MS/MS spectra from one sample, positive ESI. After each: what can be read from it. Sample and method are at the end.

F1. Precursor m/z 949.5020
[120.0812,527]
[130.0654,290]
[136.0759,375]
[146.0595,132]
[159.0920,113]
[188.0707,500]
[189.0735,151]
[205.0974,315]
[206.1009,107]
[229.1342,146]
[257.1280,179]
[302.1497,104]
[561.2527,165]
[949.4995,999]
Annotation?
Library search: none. No formula scored well. Fragments with one fitting formula: 159.0920 C10H11N2+, 136.0759 C8H10NO+, 130.0654 C9H8N+, 120.0812 C8H10N+. Commonly read as 159.0920 (tryptophan immonium), 136.0759 (tyrosine immonium), 130.0654 (indole methylene), though other structures fit. Eluted at 2.4 min.

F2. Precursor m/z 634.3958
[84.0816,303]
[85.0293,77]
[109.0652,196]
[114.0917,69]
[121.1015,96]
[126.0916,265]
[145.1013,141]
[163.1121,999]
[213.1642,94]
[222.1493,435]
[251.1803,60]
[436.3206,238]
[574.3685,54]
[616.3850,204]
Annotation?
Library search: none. No formula scored well. Neutral losses: H2O to 616.3850. Fragments with one fitting formula: 163.1121 C11H15O+, 145.1013 C11H13+, 126.0916 C7H12NO+, 121.1015 C9H13+, 114.0917 C6H12NO+, 109.0652 C7H9O+. Eluted at 2.4 min.

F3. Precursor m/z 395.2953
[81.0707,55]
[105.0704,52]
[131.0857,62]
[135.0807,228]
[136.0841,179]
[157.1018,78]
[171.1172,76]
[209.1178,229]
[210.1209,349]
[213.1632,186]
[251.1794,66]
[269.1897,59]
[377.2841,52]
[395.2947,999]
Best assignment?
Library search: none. No formula scored well. Fragments with one fitting formula: 171.1172 C13H15+, 157.1018 C12H13+, 135.0807 C9H11O+, 131.0857 C10H11+, 105.0704 C8H9+. Eluted at 2.5 min.

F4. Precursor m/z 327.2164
[67.0552,332] [C5H7+]
[79.0550,370] [C6H7+]
[81.0706,418] [C6H9+]
[93.0703,436] [C7H9+]
[95.0858,382] [C7H11+]
[107.0858,233] [C8H11+]
[121.1014,549] [C9H13+]
[133.1013,204] [C10H13+]
[135.1171,247] [C10H15+]
[175.1118,154] [C12H15O+]
[263.2001,350] [C17H27O2+ loss of CH2O2 + H2O]
[273.1840,646]
[291.1948,999] [C18H27O3+ loss of 2 H2O]
[309.2064,432] [C18H29O4+ loss of H2O]
What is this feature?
C18H31O5+; most likely C18H30O5 as [M+H]+. No structure assigned. Eluted at 3.3 min.

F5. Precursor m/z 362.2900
[67.0550,325] [C5H7+]
[71.0500,480] [C4H7O+]
[81.0705,290] [C6H9+]
[93.0704,136] [C7H9+]
[97.1016,184] [C7H13+]
[107.0858,122] [C8H11+]
[109.1017,652] [C8H13+]
[123.1168,123] [C9H15+]
[125.0960,232] [C8H13O+]
[155.1065,197] [C9H15O2+]
[155.1432,448] [C10H19O+]
[173.1172,999] [C9H17O3+]
[187.1327,310] [C10H19O3+]
[277.2159,220] [C18H29O2+ loss of CH11NO3]
Best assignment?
A weak lead: FA 19:1;O3, C19H36O5, [M+NH4]+. Eluted at 3.4 min.

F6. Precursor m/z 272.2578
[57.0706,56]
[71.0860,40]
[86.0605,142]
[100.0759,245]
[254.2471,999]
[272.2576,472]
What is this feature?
C16H34NO2+; most likely C16H33NO2 as [M+H]+. No structure assigned. Eluted at 3.5 min.

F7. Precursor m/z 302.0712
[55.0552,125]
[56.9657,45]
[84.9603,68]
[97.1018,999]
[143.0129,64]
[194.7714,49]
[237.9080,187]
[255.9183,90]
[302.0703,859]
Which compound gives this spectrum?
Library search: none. Formula candidates: C14H18Cl2NO2+, score 0.23. Fragments with one fitting formula: 97.1018 C7H13+. Eluted at 3.7 min.

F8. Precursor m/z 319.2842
[85.8889,47]
[89.0603,999]
[91.0870,41]
[107.0706,101] [C4H11O3+]
[124.9690,49]
[133.0860,64]
[143.0141,45]
[151.0964,696] [C6H15O4+]
[272.9058,70]
[282.7842,49]
Annotation?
[M+H]+ of C18H38O4; probably Triethylene Glycol Monododecyl Ether, CCCCCCCCCCCCOCCOCCOCCO or a near isomer. Eluted at 5.2 min.
Possible structures for C18H38O4 [M+H]+ (probability): Triethylene Glycol Monododecyl Ether, CCCCCCCCCCCCOCCOCCOCCO: 0.77; other: 0.23

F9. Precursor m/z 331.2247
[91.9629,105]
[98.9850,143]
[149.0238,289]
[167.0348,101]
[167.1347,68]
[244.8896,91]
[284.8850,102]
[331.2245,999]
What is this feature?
The ion is C19H32NaO3+. Another ion of the same compound would help confirm this. Eluted at 5.5 min.

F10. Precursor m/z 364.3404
[57.0705,43] [C4H9+]
[71.0859,45] [C5H11+]
[89.0600,770]
[107.0707,46] [C4H11O3+]
[133.0854,123]
[151.0959,999] [C6H15O4+]
[197.1093,42]
[259.3177,45]
What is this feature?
Tentatively 2-[2-(2-tetradecoxyethoxy)ethoxy]ethanol, CCCCCCCCCCCCCCOCCOCCOCCO or a related isomer (C20H42O4, [M+NH4]+). Eluted at 7.2 min.
Possible structures for C20H42O4 [M+NH4]+ (probability): 2-[2-(2-tetradecoxyethoxy)ethoxy]ethanol, CCCCCCCCCCCCCCOCCOCCOCCO: 0.59; other: 0.41

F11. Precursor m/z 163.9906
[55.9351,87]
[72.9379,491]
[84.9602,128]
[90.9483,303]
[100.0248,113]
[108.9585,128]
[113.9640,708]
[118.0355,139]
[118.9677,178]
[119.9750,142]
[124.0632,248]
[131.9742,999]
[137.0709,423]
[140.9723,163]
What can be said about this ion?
Reads as inorganic or metal-containing ion. Eluted at 8.4 min.

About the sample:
Sample origin: Solanum tuberosum
Mass spectrometer: Orbitrap
Study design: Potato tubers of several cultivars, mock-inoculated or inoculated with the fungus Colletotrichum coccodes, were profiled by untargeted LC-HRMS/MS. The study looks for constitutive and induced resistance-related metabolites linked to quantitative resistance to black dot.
Material: tuber skin (periderm)
Extract: methanol with 1% acetic acid
Keywords: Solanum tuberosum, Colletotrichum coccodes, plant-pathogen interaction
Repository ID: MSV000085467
